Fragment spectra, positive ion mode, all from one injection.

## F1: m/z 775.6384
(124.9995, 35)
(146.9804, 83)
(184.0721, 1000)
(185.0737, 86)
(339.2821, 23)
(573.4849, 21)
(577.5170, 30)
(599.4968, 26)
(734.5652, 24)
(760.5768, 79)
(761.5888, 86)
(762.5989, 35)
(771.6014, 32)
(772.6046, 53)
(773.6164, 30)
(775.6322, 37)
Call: Tentatively the lipid PC O-36:1 (C44H88NO7P, [M+H]+). What was isolated is the M+1 isotope of that ion. Estimated probability 0.57. Elutes at 11.9 min.

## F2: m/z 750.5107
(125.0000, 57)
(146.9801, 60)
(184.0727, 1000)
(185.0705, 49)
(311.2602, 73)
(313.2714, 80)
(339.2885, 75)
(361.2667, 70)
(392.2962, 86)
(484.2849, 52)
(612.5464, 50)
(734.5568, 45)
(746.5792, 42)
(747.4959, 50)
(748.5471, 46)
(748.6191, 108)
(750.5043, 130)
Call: Tentative composition C42H73NO8P+. This scan alone may not settle the call. Estimated probability 0.65. Elutes at 12.1 min.
Peak formulas, by exact mass: m/z 750.5043 C42H73NO8P+ (precursor) | m/z 484.2849 C25H43NO6P+ | m/z 339.2885 C21H39O3+ | m/z 313.2714 C19H37O3+

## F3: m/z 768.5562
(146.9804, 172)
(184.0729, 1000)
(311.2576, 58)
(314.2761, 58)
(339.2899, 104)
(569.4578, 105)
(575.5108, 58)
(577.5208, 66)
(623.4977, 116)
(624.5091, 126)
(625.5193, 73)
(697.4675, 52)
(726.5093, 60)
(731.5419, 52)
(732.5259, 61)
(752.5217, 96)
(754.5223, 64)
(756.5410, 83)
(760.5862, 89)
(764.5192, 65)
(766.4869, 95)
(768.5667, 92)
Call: Tentative composition C43H79NO8P+. Estimated probability 0.57. Elutes at 12.9 min.
Peak formulas, by exact mass: m/z 752.5217 C42H75NO8P+ (CH4 lost) | m/z 732.5259 C43H75NO6P+ (2 H2O lost) | m/z 726.5093 C40H73NO8P+ (C3H6 lost) | m/z 624.5091 C37H71NO4P+ | m/z 577.5208 C37H69O4+ | m/z 339.2899 C21H39O3+ | m/z 311.2576 C19H35O3+

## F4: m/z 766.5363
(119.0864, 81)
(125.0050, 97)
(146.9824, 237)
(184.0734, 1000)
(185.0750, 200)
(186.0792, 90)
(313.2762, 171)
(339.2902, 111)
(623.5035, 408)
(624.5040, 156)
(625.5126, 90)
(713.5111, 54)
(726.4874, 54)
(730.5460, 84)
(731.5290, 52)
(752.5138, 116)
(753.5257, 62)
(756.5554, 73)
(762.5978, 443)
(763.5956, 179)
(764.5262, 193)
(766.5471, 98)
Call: Tentative composition C43H77NO8P+. Estimated probability 0.82. Elutes at 12.9 min.
Peak formulas, by exact mass: m/z 713.5111 C40H74O8P+ (C3H3N lost) | m/z 339.2902 C21H39O3+ | m/z 119.0864 C9H11+

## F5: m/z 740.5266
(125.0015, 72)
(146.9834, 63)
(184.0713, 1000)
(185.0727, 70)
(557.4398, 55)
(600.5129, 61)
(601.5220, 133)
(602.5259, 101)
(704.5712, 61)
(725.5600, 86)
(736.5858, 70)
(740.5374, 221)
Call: Probably PE 36:4, C41H74NO8P, as [M+H]+. Estimated probability 0.87. Elutes at 15.7 min.
Peak formulas, by exact mass: m/z 601.5220 C39H69O4+ | m/z 600.5129 C35H71NO4P+

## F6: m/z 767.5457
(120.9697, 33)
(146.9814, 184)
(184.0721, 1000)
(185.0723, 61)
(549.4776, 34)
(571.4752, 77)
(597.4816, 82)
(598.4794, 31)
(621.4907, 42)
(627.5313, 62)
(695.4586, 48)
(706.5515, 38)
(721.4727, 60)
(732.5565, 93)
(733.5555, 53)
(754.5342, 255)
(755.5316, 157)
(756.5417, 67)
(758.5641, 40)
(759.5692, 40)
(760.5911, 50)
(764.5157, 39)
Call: Tentatively the lipid SM 36:2;O2 (C41H81N2O6P, [M+K]+). This ion alone may not settle the call. Estimated probability 0.66. Elutes at 16.3 min.
Peak formulas, by exact mass: m/z 695.4586 C36H69KN2O6P+ (C5H12 lost)

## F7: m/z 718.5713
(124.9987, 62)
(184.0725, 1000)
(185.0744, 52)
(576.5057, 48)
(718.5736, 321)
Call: Probably PC O-32:1, C40H80NO7P, as [M+H]+. Estimated probability 0.86. Elutes at 16.4 min.
Peak formulas, by exact mass: m/z 718.5736 C40H81NO7P+ (precursor) | m/z 576.5057 C33H71NO4P+

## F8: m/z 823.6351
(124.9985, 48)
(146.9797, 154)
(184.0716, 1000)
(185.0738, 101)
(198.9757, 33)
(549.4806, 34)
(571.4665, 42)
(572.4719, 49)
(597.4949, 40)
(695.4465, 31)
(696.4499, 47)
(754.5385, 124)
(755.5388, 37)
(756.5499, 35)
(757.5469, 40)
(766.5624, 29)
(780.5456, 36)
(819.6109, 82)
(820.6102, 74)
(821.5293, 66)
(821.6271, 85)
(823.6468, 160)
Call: Tentatively the lipid SM 42:5;O3 (C47H87N2O7P, [M+H]+). This scan alone may not settle the call. Estimated probability 0.64. Elutes at 16.7 min.

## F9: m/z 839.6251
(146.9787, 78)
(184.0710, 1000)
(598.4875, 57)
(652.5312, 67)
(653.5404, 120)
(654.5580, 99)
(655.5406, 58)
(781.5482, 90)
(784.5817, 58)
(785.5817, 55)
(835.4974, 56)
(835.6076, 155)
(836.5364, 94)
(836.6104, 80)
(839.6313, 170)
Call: Tentative composition C47H88N2O8P+. This ion alone may not settle the call. Estimated probability 0.72. Elutes at 16.7 min.
Peak formulas, by exact mass: m/z 839.6313 C47H88N2O8P+ (precursor) | m/z 785.5817 C43H82N2O8P+ (C4H6 lost) | m/z 784.5817 C44H83NO8P+ (C3H5N lost) | m/z 781.5482 C43H78N2O8P+ (C4H10 lost) | m/z 652.5312 C35H75NO7P+

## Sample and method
Organism or sample type: Homo sapiens
Instrument: maXis
Material: lung tissue
Clinical group: cystic fibrosis
Extract: ethyl acetate:methanol:water 2:2:1
Data set: Cystic Fibrosis Human lung tissue
Tags: cystic fibrosis, human tissue, lung
